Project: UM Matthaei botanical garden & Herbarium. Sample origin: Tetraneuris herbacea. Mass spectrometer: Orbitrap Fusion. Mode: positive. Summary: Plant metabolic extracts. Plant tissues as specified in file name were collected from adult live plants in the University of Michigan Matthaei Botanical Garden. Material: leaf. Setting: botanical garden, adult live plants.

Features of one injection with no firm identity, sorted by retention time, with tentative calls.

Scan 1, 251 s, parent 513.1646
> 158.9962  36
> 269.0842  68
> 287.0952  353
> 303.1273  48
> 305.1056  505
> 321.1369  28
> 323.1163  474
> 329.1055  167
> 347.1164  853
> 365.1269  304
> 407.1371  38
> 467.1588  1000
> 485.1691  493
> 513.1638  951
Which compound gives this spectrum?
Precursor loses CO to 485.1691, CH2O2 to 467.1588. Formula candidates: C20H33O13S+ (score 0.20, explains 96%); C21H29N4O9S+ (score 0.09, explains 98%).

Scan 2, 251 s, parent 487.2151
> 77.8812  5
> 153.8352  6
> 159.1166  14 <C12H15+>
> 193.1218  12
> 231.1392  9
> 233.1543  51 <C15H21O2+>
> 333.0789  328 <C11H18NaO10+ (loss of C10H18O)>
> 335.0945  163 <C11H20NaO10+ (loss of C10H16O)>
> 453.3553  7
> 487.2145  1000 <C21H36NaO11+ precursor>
Identity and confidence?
Best ion formula, uncertain: C21H36NaO11+. Class: Fatty Acyls. (p = 0.81).
Ranked candidates for C21H36O11 [M+Na]+: 0.16 C=CC(C)(CCC=C(C)CO)OC1OC(COC2OCC(O)C(O)C2O)C(O)C(O)C1O | 0.09 C=CC(C)(CCC=C(C)CO)OC1OC(COC2OCC(O)(CO)C2O)C(O)C(O)C1O | 0.75 not listed

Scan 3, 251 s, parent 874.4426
> 157.1012  155 <C12H13+>
> 159.1168  280 <C12H15+>
> 175.1118  17
> 185.1327  33
> 187.1481  78 <C14H19+>
> 203.1427  18
> 205.1582  19
> 207.1379  113 <C13H19O2+>
> 215.1430  27
> 231.1378  536 <C15H19O2+>
> 233.1534  1000 <C15H21O2+>
> 249.1483  274 <C15H21O3+>
> 251.1643  32
> 267.1586  35
Identity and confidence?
Best ion formula, uncertain: C40H69NNaO18+. Another ion of the same compound would help confirm this. (p = 0.58)

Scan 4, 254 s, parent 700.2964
> 147.0441  779 <C9H7O2+>
> 157.1012  195 <C12H13+>
> 183.1164  136 <C14H15+>
> 227.1059  142 <C15H15O2+>
> 229.1216  359 <C15H17O2+>
> 247.1322  160 <C15H19O3+>
> 301.1588  145 <C22H21O+>
> 329.1526  507 <C23H21O2+>
> 347.1636  327 <C23H23O3+>
> 357.1489  401 <C24H21O3+>
> 375.1591  1000 <C24H23O4+>
> 501.1902  158
> 519.1983  328
> 537.2137  229 <C30H33O9+ (loss of C6H13NO4)>
What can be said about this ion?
C36H46NO13+; most likely C36H42O13 as [M+NH4]+. No structure assigned. (p = 0.89)

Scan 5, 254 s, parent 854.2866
> 119.0494  15
> 127.0394  13
> 147.0440  1000 <C9H7O2+>
> 165.0544  35
> 273.0741  12
> 291.0860  116 <C15H15O6+>
> 309.0969  120 <C15H17O7+>
> 334.8683  14
> 334.9027  17
> 455.1352  12
Which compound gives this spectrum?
Best ion formula, uncertain: C42H48NO18+. (p = 0.65)

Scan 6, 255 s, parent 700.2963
> 107.0497  120 <C7H7O+>
> 147.0439  1000 <C9H7O2+>
> 157.1014  204 <C12H13+>
> 183.1164  172 <C14H15+>
> 229.1222  509 <C15H17O2+>
> 247.1325  155 <C15H19O3+>
> 309.0971  178 <C15H17O7+>
> 329.1531  558 <C23H21O2+>
> 347.1634  272 <C23H23O3+>
> 357.1479  378 <C24H21O3+>
> 375.1586  991 <C24H23O4+>
> 393.1695  209 <C24H25O5+>
> 519.2015  369 <C30H31O8+ (loss of C6H15NO5)>
> 537.2133  205 <C30H33O9+ (loss of C6H13NO4)>
Identity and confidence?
C36H46NO13+; most likely C36H42O13 as [M+NH4]+. No structure assigned. (p = 0.90)

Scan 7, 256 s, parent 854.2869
> 109.0286  12
> 127.0394  22
> 145.0496  12
> 147.0440  1000 <C9H7O2+>
> 165.0547  38
> 291.0860  108 <C15H15O6+>
> 309.0967  124 <C15H17O7+>
> 387.0919  12
> 455.1330  17
What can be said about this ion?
Best ion formula, uncertain: C42H48NO18+. (p = 0.65)

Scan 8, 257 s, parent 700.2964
> 147.0441  858 <C9H7O2+>
> 157.1009  143 <C12H13+>
> 165.0545  118 <C9H9O3+>
> 183.1169  127 <C14H15+>
> 229.1222  310 <C15H17O2+>
> 247.1327  154 <C15H19O3+>
> 309.0968  102 <C15H17O7+>
> 329.1535  405 <C23H21O2+>
> 347.1642  257 <C23H23O3+>
> 357.1485  378 <C24H21O3+>
> 375.1587  1000 <C24H23O4+>
> 393.1716  99 <C24H25O5+>
> 519.2039  222 <C30H31O8+ (loss of C6H15NO5)>
> 537.2106  185 <C30H33O9+ (loss of C6H13NO4)>
Annotation?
C36H46NO13+; most likely C36H42O13 as [M+NH4]+. No structure assigned. (p = 0.90)

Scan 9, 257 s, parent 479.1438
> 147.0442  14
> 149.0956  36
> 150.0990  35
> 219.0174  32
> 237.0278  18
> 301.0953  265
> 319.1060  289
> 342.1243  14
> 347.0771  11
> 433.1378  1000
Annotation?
Precursor loses CH2O2 to 433.1378. Formula candidates: C25H23N2O8+ (score 0.48, explains 94%).

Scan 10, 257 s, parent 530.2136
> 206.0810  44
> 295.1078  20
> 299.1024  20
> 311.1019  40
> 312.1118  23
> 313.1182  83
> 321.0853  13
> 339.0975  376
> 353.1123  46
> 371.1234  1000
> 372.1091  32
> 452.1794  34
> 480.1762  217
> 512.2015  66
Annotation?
Formula candidates: C26H32N3O9+ (score 0.39, explains 100%).

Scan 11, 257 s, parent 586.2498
> 93.0339  43 <C6H5O+>
> 121.0647  44 <C8H9O+>
> 131.0494  30
> 137.0595  61 <C8H9O2+>
> 149.0598  187 <C9H9O2+>
> 151.0754  24
> 153.0908  76 <C9H13O2+>
> 163.0755  125 <C10H11O2+>
> 177.0547  213 <C10H9O3+>
> 179.0697  28
> 181.0859  204 <C10H13O3+>
> 209.0806  1000 <C11H13O4+>
> 334.8958  26
> 339.1224  53
What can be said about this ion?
Tentatively Citrusin B, COc1cc(C(O)C(CO)Oc2c(OC)cc(C=CCO)cc2OC)ccc1OC1OC(CO)C(O)C(O)C1O or a related isomer (C27H36O13, [M+NH4]+). (p = 0.52).
Ranked candidates for C27H36O13 [M+NH4]+: 0.30 Citrusin B, COc1cc(C(O)C(CO)Oc2c(OC)cc(C=CCO)cc2OC)ccc1OC1OC(CO)C(O)C(O)C1O | 0.11 Guaiacylglycerol beta-sinapyl ether 7-O-glucoside, COc1cc(C(OC2OC(CO)C(O)C(O)C2O)C(CO)Oc2c(OC)cc(C=CCO)cc2OC)ccc1O | 0.03 COc1cc(C(O)C(CO)Oc2c(OC)cc(C=CCOC3OC(CO)C(O)C(O)C3O)cc2OC)ccc1O | 0.56 not listed

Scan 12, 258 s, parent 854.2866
> 69.0342  10
> 73.0289  12
> 85.0289  16
> 109.0286  24
> 127.0391  56 <C6H7O3+>
> 145.0495  34
> 147.0440  1000 <C9H7O2+>
> 165.0544  32
> 213.0909  31
> 243.0490  20
> 291.0859  114 <C15H15O6+>
> 309.0969  128 <C15H17O7+>
> 387.0916  28
> 455.1335  20
Best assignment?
Best ion formula, uncertain: C42H48NO18+. (p = 0.65)

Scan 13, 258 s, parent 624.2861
> 85.0289  375 <C4H5O2+>
> 95.0496  286 <C6H7O+>
> 97.0289  204 <C5H5O2+>
> 105.0186  354 <C3H5O4+>
> 109.0651  456 <C7H9O+>
> 109.1014  156 <C8H13+>
> 127.0391  451 <C6H7O3+>
> 133.1012  345 <C10H13+>
> 145.0495  195 <C6H9O4+>
> 153.0909  362 <C9H13O2+>
> 173.1325  574 <C13H17+>
> 191.1430  1000 <C13H19O+>
> 209.1535  885 <C13H21O2+>
> 231.0493  186 <C9H11O7+>
Which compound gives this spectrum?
Tentatively CC(CCC1C(CO)=CC(=O)CC1(C)C)OC1OC(COC(=O)CC(=O)O)C(O)C(O)C1OC1OCC(O)(CO)C1O or a related isomer (C27H42O15, [M+NH4]+). (p = 0.50).
Ranked candidates for C27H42O15 [M+NH4]+: 0.23 CC(CCC1C(CO)=CC(=O)CC1(C)C)OC1OC(COC(=O)CC(=O)O)C(O)C(O)C1OC1OCC(O)(CO)C1O | 0.77 not listed

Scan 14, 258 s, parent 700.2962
> 107.0493  117 <C7H7O+>
> 147.0440  1000 <C9H7O2+>
> 157.1011  188 <C12H13+>
> 183.1169  123 <C14H15+>
> 229.1219  351 <C15H17O2+>
> 247.1325  217 <C15H19O3+>
> 301.1579  120 <C22H21O+>
> 329.1528  472 <C23H21O2+>
> 347.1637  256 <C23H23O3+>
> 357.1491  308 <C24H21O3+>
> 375.1589  972 <C24H23O4+>
> 393.1708  135 <C24H25O5+>
> 519.2003  388 <C30H31O8+ (loss of C6H15NO5)>
> 537.2105  199 <C30H33O9+ (loss of C6H13NO4)>
What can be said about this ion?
C36H46NO13+; most likely C36H42O13 as [M+NH4]+. No structure assigned. (p = 0.89)

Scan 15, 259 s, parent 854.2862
> 73.0291  20
> 85.0290  27
> 109.0286  34
> 127.0391  96 <C6H7O3+>
> 145.0493  49 <C6H9O4+>
> 147.0440  1000 <C9H7O2+>
> 165.0544  32
> 213.0909  48 <C14H13O2+>
> 243.0501  48 <C10H11O7+>
> 291.0859  120 <C15H15O6+>
> 293.0815  15
> 309.0964  111 <C15H17O7+>
> 387.0910  45 <C16H19O11+>
> 455.1312  28
Identity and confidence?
Best ion formula, uncertain: C42H48NO18+. (p = 0.65)
